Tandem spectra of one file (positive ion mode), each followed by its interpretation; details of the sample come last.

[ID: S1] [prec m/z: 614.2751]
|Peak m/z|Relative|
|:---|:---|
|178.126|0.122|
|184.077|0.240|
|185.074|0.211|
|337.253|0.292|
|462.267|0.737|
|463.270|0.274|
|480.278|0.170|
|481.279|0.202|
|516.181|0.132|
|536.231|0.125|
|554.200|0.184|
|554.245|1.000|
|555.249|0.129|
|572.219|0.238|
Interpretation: Losses from the precursor: C6H6 to 536.231. Retention 4.8 min.

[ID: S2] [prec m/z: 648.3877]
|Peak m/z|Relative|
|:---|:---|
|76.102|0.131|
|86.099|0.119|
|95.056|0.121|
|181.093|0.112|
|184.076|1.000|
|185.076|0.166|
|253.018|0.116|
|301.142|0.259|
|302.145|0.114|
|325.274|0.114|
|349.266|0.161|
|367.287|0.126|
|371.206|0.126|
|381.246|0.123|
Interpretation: Ion formula probably C32H59NO10P+. Likely class: Glycerophospholipids. Estimated probability 0.78. Retention 7.6 min.
Peaks: m/z 184.076 C12H10NO+; m/z 325.274 C20H37O3+; m/z 371.206 C19H31O7+

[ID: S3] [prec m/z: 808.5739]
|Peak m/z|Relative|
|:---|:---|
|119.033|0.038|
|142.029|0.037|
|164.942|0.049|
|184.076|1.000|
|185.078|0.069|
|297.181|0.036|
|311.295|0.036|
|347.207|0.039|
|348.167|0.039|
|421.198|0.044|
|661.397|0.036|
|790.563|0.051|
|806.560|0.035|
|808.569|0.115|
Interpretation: Ion formula probably C42H83NO11P+. A better scan would help confirm this. Estimated probability 0.72. Retention 7.9 min.
Peaks: m/z 184.076 C12H10NO+; m/z 790.563 C42H81NO10P+ loss of H2O; m/z 808.569 precursor
Candidates, with the chance of each: 0.24 CCCCCCCCCCCCCCCC(=O)OCC(COP(=O)([O-])OCC[N+](C)(C)C)OC(=O)CCCCCCCC1OOC(CCCCCCCC)O1 as [M+H]+; 0.03 CCCCCCCCCCCCCCCC(=O)OCC(COP(=O)(O)OCC[N+](C)(C)C)OC(=O)CCCCCCCC1OOOC1CCCCCCCC as [M]+; 0.73 other

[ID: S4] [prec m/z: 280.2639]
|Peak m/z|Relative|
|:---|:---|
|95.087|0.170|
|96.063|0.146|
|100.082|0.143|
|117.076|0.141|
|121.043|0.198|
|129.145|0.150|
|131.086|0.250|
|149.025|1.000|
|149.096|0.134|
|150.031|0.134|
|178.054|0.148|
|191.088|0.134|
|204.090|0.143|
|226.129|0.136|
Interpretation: Ion formula probably C18H34NO+. A better scan would help confirm this. Much of the strong signal is not assigned to this ion. Retention 8.0 min.

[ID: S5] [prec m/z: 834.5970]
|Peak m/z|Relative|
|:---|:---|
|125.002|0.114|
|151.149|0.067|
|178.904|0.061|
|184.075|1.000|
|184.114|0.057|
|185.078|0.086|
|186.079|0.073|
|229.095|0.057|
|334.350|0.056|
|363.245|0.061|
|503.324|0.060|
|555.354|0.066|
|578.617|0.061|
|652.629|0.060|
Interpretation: Likely formula C48H84NO8P ([M+H]+, ion C48H85NO8P+). Estimated probability 0.87. Retention 8.4 min.
Peaks: m/z 151.149 C11H19+; m/z 184.075 C12H10NO+

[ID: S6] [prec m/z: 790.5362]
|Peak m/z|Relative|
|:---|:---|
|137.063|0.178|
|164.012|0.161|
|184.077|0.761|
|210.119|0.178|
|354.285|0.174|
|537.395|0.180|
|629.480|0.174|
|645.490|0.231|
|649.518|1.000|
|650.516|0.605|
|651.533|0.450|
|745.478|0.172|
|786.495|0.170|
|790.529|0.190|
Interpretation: Ion formula probably C45H77NO8P+. Retention 8.6 min.

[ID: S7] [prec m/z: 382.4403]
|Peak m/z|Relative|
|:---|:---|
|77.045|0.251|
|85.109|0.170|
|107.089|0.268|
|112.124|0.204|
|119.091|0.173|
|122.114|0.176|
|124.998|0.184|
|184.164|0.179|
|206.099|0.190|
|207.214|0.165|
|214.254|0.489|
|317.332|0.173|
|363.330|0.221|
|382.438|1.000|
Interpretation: Unassigned. Retention 9.3 min.

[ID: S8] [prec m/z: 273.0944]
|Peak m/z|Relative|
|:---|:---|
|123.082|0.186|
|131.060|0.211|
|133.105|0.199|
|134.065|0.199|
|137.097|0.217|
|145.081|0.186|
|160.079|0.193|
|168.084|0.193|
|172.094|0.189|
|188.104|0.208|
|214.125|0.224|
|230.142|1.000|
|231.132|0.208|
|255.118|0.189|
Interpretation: Small ions: 131.060 C8H7N2+. Retention 11.8 min.

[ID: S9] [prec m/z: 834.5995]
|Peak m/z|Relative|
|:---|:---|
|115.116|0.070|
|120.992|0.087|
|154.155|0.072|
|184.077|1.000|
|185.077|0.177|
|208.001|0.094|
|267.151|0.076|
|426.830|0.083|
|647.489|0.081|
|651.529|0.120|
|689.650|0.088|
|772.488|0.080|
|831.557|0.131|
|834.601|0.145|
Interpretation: Ion formula C48H85NO8P+; adduct and structure open. Retention 13.2 min.

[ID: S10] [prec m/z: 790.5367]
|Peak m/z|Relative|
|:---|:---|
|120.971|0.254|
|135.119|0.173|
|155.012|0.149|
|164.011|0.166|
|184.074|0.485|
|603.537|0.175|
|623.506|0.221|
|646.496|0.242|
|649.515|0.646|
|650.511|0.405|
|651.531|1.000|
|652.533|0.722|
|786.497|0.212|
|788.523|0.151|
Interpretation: Ion formula probably C45H77NO8P+. Retention 13.3 min.

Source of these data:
Organism or sample type: Mus musculus
MS platform: maXis
Run details: extract: ethanol-water (9:1); health: healthy; sex: female; genotype: germ free; method: extraction ethanol-water (9:1); C18 positive ESI
Study: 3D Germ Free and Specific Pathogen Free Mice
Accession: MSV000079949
